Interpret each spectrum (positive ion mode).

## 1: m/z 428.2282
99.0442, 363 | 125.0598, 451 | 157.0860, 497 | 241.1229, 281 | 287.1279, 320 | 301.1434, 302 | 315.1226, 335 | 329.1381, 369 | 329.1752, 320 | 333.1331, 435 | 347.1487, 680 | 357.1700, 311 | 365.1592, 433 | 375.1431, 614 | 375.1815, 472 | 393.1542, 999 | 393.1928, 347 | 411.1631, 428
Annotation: Likely formula C21H30O8 ([M+NH4]+, ion C21H34NO8+). RT = 5.6 min.
Assigned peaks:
  99.0442 C5H7O2+
  125.0598 C7H9O2+
  157.0860 C8H13O3+
  301.1434 C18H21O4+
  315.1226 C18H19O5+
  329.1381 C19H21O5+ (C2H13NO3 lost)
  329.1752 C20H25O4+ (CH9NO4 lost)
  333.1331 C18H21O6+ (C3H13NO2 lost)
  347.1487 C19H23O6+ (C2H11NO2 lost)
  357.1700 C21H25O5+ (H9NO3 lost)
  365.1592 C19H25O7+ (C2H9NO lost)
  375.1815 C21H27O6+ (2 H2O + NH3 lost)

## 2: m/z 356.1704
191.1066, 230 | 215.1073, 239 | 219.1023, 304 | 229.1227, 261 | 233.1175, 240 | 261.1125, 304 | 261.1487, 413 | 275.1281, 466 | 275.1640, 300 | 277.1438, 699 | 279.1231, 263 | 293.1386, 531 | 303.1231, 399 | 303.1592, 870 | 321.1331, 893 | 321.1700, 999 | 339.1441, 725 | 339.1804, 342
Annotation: The ion is C17H26NO7+. RT = 5.7 min.
Assigned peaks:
  191.1066 C12H15O2+
  215.1073 C14H15O2+
  219.1023 C13H15O3+
  229.1227 C15H17O2+
  233.1175 C14H17O3+
  261.1125 C15H17O4+ (C2H9NO3 lost)
  261.1487 C16H21O3+ (CH5NO4 lost)
  275.1281 C16H19O4+ (CH7NO3 lost)
  277.1438 C16H21O4+ (CH5NO3 lost)
  279.1231 C15H19O5+ (C2H7NO2 lost)
  293.1386 C16H21O5+ (CH5NO2 lost)
  303.1231 C17H19O5+ (2 H2O + NH3 lost)
  321.1331 C17H21O6+ (H2O + NH3 lost)
  339.1441 C17H23O7+ (NH3 lost)

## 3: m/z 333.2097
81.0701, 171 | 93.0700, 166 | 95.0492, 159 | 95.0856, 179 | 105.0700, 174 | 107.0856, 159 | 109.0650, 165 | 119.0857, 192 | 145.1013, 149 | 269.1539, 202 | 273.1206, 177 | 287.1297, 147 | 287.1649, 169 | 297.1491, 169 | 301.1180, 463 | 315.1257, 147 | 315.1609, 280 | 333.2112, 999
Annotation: Fragments with one fitting formula: 119.0857 C9H11+, 109.0650 C7H9O+, 107.0856 C8H11+, 105.0700 C8H9+, 95.0856 C7H11+, 95.0492 C6H7O+, 93.0700 C7H9+, 81.0701 C6H9+. RT = 5.6 min

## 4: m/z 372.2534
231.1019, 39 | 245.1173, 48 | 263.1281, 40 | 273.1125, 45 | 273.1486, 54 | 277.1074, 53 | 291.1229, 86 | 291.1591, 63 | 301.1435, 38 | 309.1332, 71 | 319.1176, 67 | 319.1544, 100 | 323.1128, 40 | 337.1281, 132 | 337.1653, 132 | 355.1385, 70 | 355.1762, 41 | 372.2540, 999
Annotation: No annotation. RT = 5.3 min

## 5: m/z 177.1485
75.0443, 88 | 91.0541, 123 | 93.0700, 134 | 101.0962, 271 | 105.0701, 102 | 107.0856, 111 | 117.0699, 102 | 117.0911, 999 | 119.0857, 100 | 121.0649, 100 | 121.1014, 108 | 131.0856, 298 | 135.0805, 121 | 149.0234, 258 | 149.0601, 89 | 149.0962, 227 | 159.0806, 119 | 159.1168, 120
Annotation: Likely formula C9H20O3 ([M+H]+, ion C9H21O3+). RT = 5.3 min

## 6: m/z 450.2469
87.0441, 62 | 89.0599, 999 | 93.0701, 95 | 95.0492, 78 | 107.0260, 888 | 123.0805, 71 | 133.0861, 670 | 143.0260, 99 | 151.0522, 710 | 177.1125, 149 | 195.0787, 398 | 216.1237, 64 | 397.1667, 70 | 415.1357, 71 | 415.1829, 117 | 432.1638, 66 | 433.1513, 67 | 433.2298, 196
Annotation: Likely OCCOCCOCCOCCOCCOCCOCCOCCOCCCl (C18H37ClO9, [M+NH4]+). RT = 5.1 min.
Assigned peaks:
  87.0441 C4H7O2+
  89.0599 C4H9O2+ (piece *CCOCCO)
  93.0701 C7H9+
  95.0492 C6H7O+
  107.0260 C4H8ClO+ (piece *CCOCCCl)
  123.0805 C8H11O+
  143.0260 C7H8ClO+
  151.0522 C6H12ClO2+ (piece *CCOCCOCCCl)
  177.1125 C8H17O4+ (piece *CCOCCOCCOCCO)
  195.0787 C8H16ClO3+ (piece *CCOCCOCCOCCCl)
  216.1237 C10H18NO4+
Candidates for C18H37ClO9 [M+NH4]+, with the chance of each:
  OCCOCCOCCOCCOCCOCCOCCOCCOCCCl (75%)
  other (25%)

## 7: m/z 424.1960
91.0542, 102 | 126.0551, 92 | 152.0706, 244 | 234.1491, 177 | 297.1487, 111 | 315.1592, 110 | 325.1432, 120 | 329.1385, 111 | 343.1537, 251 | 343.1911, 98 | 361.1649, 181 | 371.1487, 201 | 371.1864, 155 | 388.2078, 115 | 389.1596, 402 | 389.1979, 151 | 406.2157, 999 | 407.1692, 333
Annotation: The ion is C21H30NO8+. RT = 5.8 min.
Assigned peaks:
  91.0542 C7H7+
  152.0706 C8H10NO2+
  234.1491 C14H20NO2+
  297.1487 C19H21O3+
  315.1592 C19H23O4+
  325.1432 C20H21O4+ (CH9NO4 lost)
  329.1385 C19H21O5+ (C2H9NO3 lost)
  343.1537 C20H23O5+ (CH7NO3 lost)
  361.1649 C20H25O6+ (CH5NO2 lost)
  371.1487 C21H23O6+ (2 H2O + NH3 lost)
  389.1596 C21H25O7+ (H2O + NH3 lost)
  407.1692 C21H27O8+ (NH3 lost)

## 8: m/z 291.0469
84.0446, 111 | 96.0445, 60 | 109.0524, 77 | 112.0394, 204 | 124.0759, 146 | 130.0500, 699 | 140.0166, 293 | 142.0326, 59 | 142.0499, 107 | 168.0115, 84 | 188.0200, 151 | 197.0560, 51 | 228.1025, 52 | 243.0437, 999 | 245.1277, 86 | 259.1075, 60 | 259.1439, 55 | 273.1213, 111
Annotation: Ion formula probably C10H15N2O4S2+. RT = 5.0 min.
Assigned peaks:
  84.0446 C4H6NO+
  96.0445 C5H6NO+
  112.0394 C5H6NO2+
  124.0759 C7H10NO+
  130.0500 C5H8NO3+
  140.0166 C6H6NOS+
  142.0326 C6H8NOS+
  142.0499 C6H8NO3+
  168.0115 C7H6NO2S+
  188.0200 C7H10NOS2+
  197.0560 C8H9N2O4+ (C2H6S2 lost)
  243.0437 C9H11N2O4S+ (CH4S lost)

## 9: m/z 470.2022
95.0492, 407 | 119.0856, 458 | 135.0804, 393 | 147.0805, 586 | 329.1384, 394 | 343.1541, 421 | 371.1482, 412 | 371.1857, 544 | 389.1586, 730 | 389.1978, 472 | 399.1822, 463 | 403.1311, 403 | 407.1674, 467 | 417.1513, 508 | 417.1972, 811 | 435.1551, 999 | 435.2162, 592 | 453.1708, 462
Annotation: Likely formula C22H28O10 ([M+NH4]+, ion C22H32NO10+). RT = 5.9 min.
Assigned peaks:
  95.0492 C6H7O+
  119.0856 C9H11+
  147.0805 C10H11O+
  329.1384 C19H21O5+
  343.1541 C20H23O5+
  371.1482 C21H23O6+ (CH9NO4 lost)

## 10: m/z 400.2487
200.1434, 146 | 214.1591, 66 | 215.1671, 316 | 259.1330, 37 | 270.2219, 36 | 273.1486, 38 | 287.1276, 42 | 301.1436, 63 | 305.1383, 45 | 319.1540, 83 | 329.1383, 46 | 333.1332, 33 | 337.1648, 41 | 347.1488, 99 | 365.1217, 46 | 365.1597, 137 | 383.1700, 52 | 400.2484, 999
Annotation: Ion formula probably C24H34NO4+. RT = 5.4 min.
Assigned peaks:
  200.1434 C14H18N+
  214.1591 C15H20N+
  215.1671 C15H21N+•
  259.1330 C16H19O3+
  270.2219 C19H28N+
  273.1486 C17H21O3+
  287.1276 C17H19O4+
  301.1436 C18H21O4+ (C6H13N lost)
  400.2484 C24H34NO4+ precursor

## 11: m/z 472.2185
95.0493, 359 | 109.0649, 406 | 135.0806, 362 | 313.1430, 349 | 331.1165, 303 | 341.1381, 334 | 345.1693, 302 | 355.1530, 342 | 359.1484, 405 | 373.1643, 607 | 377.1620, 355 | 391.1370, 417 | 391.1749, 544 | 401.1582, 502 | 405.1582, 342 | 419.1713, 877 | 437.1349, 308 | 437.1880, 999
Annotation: Likely formula C22H30O10 ([M+NH4]+, ion C22H34NO10+). RT = 5.3 min.
Assigned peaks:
  95.0493 C6H7O+
  109.0649 C7H9O+
  313.1430 C19H21O4+
  341.1381 C20H21O5+
  345.1693 C20H25O5+
  359.1484 C20H23O6+
  373.1643 C21H25O6+ (CH9NO4 lost)
  391.1749 C21H27O7+ (CH7NO3 lost)
  419.1713 C22H27O8+ (2 H2O + NH3 lost)

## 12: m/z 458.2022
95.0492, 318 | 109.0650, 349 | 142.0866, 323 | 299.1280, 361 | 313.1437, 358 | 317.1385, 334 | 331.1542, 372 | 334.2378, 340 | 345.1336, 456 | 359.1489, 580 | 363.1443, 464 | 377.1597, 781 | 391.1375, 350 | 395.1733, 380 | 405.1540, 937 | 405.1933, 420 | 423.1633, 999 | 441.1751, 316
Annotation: The ion is C21H32NO10+. RT = 5.4 min.
Assigned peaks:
  95.0492 C6H7O+
  109.0650 C7H9O+
  299.1280 C18H19O4+
  313.1437 C19H21O4+
  317.1385 C18H21O5+
  331.1542 C19H23O5+
  345.1336 C19H21O6+
  359.1489 C20H23O6+ (CH9NO4 lost)
  363.1443 C19H23O7+ (C2H9NO3 lost)
  377.1597 C20H25O7+ (CH7NO3 lost)
  405.1540 C21H25O8+ (2 H2O + NH3 lost)
  441.1751 C21H29O10+ (NH3 lost)

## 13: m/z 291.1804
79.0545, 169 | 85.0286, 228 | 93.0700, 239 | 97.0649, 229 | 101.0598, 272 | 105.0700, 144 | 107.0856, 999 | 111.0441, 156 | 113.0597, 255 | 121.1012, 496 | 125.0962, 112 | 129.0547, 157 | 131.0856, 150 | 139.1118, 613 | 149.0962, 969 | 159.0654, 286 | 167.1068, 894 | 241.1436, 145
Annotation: Likely formula C14H26O6 ([M+H]+, ion C14H27O6+). RT = 5.6 min.
Assigned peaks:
  79.0545 C6H7+
  85.0286 C4H5O2+
  93.0700 C7H9+
  97.0649 C6H9O+
  101.0598 C5H9O2+
  105.0700 C8H9+
  107.0856 C8H11+
  111.0441 C6H7O2+
  113.0597 C6H9O2+
  125.0962 C8H13O+
  129.0547 C6H9O3+
  131.0856 C10H11+
  139.1118 C9H15O+
  149.0962 C10H13O+
  159.0654 C7H11O4+
  241.1436 C13H21O4+ (CH6O2 lost)

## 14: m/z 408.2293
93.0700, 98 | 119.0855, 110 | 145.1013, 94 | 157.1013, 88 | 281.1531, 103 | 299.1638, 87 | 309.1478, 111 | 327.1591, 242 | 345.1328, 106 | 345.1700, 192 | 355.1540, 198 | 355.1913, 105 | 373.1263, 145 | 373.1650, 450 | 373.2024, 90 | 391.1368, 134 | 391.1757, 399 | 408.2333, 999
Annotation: Fragments with one fitting formula: 157.1013 C12H13+, 119.0855 C9H11+, 93.0700 C7H9+. RT = 5.9 min

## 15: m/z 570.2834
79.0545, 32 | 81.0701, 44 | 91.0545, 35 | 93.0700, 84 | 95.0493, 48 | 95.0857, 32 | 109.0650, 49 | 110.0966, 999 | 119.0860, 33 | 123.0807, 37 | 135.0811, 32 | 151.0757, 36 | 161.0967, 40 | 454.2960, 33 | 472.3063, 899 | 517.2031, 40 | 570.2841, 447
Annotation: Precursor loses H3PO4 to 472.3063. Fragments with one fitting formula: 110.0966 C7H12N+, 93.0700 C7H9+. Candidate ion formulas, none certain: C28H45NO9P+ (score 0.45, explains 93%). RT = 5.8 min

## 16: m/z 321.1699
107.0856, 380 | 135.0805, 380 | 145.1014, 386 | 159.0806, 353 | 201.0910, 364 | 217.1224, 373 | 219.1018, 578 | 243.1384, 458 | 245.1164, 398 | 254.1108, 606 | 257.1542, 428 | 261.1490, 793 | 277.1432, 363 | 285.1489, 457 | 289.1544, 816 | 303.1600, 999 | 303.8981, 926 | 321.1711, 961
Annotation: Ion formula probably C18H25O5+. RT = 5.6 min.
Assigned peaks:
  107.0856 C8H11+
  159.0806 C11H11O+
  201.0910 C13H13O2+
  217.1224 C14H17O2+
  219.1018 C13H15O3+
  243.1384 C16H19O2+ (C2H6O3 lost)
  257.1542 C17H21O2+ (CH2O2 + H2O lost)
  261.1490 C16H21O3+ (C2H4O2 lost)
  277.1432 C16H21O4+ (C2H4O lost)
  285.1489 C18H21O3+ (2 H2O lost)
  303.1600 C18H23O4+ (H2O lost)
  321.1711 C18H25O5+ precursor

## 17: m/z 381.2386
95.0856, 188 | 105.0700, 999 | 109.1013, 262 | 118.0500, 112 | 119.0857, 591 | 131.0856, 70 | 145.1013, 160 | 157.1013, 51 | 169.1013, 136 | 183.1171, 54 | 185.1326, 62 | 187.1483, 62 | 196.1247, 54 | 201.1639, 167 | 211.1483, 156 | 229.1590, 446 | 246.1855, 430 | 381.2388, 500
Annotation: Candidate ion formulas, none certain: C20H33N2O5+ (score 0.71, explains 92%). If C20H33N2O5+: fragment formulas: 246.1855 C16H24NO+, 229.1590 C16H21O+, 201.1639 C15H21+, 187.1483 C14H19+, 185.1326 C14H17+, 183.1171 C14H15+, 169.1013 C13H13+, 157.1013 C12H13+, 131.0856 C10H11+, 119.0857 C9H11+, 118.0500 C4H8NO3+, 109.1013 C8H13+, 105.0700 C8H9+, 95.0856 C7H11+. RT = 5.2 min

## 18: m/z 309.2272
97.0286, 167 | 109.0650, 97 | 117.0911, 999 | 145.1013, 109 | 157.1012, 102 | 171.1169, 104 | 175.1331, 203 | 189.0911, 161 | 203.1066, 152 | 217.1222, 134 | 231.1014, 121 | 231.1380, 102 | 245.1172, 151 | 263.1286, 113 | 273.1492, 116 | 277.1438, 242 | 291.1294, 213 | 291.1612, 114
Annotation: Likely formula C15H32O6 ([M+H]+, ion C15H33O6+). RT = 5.3 min

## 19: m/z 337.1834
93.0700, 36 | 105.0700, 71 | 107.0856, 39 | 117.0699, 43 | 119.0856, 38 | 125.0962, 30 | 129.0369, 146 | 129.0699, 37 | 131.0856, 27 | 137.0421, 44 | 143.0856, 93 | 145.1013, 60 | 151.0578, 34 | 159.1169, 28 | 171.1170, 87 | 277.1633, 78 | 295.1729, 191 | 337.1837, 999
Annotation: Ion formula probably C19H29O3S+. This scan alone may not settle the call. RT = 5.6 min.
Assigned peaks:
  93.0700 C7H9+
  105.0700 C8H9+
  107.0856 C8H11+
  117.0699 C9H9+
  119.0856 C9H11+
  125.0962 C8H13O+
  129.0369 C6H9OS+
  129.0699 C10H9+
  131.0856 C10H11+
  137.0421 C8H9S+
  143.0856 C11H11+
  151.0578 C9H11S+
  171.1170 C13H15+
  277.1633 C17H25OS+ (C2H4O2 lost)
  295.1729 C17H27O2S+ (C2H2O lost)
  337.1837 C19H29O3S+ precursor

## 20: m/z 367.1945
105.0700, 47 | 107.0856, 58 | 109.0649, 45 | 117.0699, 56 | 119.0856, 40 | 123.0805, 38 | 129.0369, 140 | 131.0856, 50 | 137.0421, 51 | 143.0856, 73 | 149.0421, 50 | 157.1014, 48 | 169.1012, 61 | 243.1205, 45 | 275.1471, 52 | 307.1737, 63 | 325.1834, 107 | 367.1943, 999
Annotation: Precursor loses C2H2O to 325.1834, C2H4O2 to 307.1737. Candidate ion formulas, none certain: C20H31O4S+ (score 0.53, explains 95%). The first would be C20H30O4S as [M+H]+. If C20H31O4S+: assigned ions: 325.1834 C18H29O3S+, 307.1737 C18H27O2S+, 275.1471 C17H23OS+, 169.1012 C13H13+, 157.1014 C12H13+, 149.0421 C9H9S+, 143.0856 C11H11+, 137.0421 C8H9S+, 131.0856 C10H11+, 129.0369 C6H9OS+, 123.0805 C8H11O+, 119.0856 C9H11+, 117.0699 C9H9+, 109.0649 C7H9O+, 107.0856 C8H11+, 105.0700 C8H9+. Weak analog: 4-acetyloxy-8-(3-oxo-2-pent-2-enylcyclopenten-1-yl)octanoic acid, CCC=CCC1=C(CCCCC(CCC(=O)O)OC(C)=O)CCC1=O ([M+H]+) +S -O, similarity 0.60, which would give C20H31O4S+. RT = 5.1 min

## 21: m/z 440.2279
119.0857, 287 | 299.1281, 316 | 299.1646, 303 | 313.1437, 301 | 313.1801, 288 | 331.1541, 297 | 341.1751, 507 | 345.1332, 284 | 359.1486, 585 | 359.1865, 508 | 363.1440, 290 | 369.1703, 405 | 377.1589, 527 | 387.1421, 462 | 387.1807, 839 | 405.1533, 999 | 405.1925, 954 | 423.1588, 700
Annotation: Likely formula C22H30O8 ([M+NH4]+, ion C22H34NO8+). RT = 5.9 min.
Assigned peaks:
  119.0857 C9H11+
  299.1646 C19H23O3+
  313.1437 C19H21O4+
  313.1801 C20H25O3+
  331.1541 C19H23O5+
  341.1751 C21H25O4+ (CH9NO4 lost)
  345.1332 C19H21O6+ (C3H13NO2 lost)
  359.1486 C20H23O6+ (C2H11NO2 lost)
  359.1865 C21H27O5+ (CH7NO3 lost)
  363.1440 C19H23O7+ (C3H11NO lost)
  369.1703 C22H25O5+ (H9NO3 lost)
  377.1589 C20H25O7+ (C2H9NO lost)
  387.1807 C22H27O6+ (2 H2O + NH3 lost)

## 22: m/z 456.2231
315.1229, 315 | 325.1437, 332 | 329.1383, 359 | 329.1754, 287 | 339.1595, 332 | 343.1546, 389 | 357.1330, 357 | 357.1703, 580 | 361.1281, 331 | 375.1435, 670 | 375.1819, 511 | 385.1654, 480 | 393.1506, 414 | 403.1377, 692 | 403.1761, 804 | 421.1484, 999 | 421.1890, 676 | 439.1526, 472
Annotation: Likely formula C22H30O9 ([M+NH4]+, ion C22H34NO9+). RT = 5.3 min.
Assigned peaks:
  325.1437 C20H21O4+
  329.1383 C19H21O5+
  329.1754 C20H25O4+
  339.1595 C21H23O4+
  343.1546 C20H23O5+
  357.1330 C20H21O6+ (C2H13NO3 lost)
  357.1703 C21H25O5+ (CH9NO4 lost)
  361.1281 C19H21O7+ (C3H13NO2 lost)
  375.1435 C20H23O7+ (C2H11NO2 lost)
  385.1654 C22H25O6+ (H9NO3 lost)
  403.1761 C22H27O7+ (2 H2O + NH3 lost)

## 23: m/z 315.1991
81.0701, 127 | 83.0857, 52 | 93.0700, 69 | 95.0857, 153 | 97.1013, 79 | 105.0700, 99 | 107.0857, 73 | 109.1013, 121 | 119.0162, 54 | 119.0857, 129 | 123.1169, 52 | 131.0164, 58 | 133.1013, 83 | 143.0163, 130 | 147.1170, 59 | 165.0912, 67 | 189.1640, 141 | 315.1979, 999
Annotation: Fragments with one fitting formula: 123.1169 C9H15+, 109.1013 C8H13+, 107.0857 C8H11+, 105.0700 C8H9+, 97.1013 C7H13+, 95.0857 C7H11+, 93.0700 C7H9+, 83.0857 C6H11+, 81.0701 C6H9+. Candidate ion formulas, none certain: C17H31O3S+ (score 0.40, explains 96%). RT = 5.7 min

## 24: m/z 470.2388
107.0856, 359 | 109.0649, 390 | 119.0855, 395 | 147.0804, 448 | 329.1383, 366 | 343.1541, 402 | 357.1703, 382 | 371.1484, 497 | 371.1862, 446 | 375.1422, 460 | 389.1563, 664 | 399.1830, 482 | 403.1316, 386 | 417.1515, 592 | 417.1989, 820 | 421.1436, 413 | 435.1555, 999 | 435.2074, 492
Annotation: The ion is C23H36NO9+. RT = 5.9 min.
Assigned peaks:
  107.0856 C8H11+
  109.0649 C7H9O+
  119.0855 C9H11+
  147.0804 C10H11O+
  343.1541 C20H23O5+
  357.1703 C21H25O5+
  371.1484 C21H23O6+ (C2H13NO3 lost)
  371.1862 C22H27O5+ (CH9NO4 lost)
  417.1989 C19H31NO9+•

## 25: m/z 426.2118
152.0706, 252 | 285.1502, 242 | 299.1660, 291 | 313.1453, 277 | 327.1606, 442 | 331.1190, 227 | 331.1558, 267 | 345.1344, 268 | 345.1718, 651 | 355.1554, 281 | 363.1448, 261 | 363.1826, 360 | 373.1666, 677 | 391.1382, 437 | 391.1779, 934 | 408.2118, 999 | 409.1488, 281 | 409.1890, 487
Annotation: The ion is C21H32NO8+. This scan alone may not settle the call. RT = 5.8 min

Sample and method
Source given for the study: Ocean Environmental Samples
Mass spectrometer: Q Exactive
Study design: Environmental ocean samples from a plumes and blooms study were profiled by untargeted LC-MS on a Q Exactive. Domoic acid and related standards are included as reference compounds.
Sample: method: Q Exactive LC-MS
Project: 220420 PlumesBlooms EnvMetabOrbi
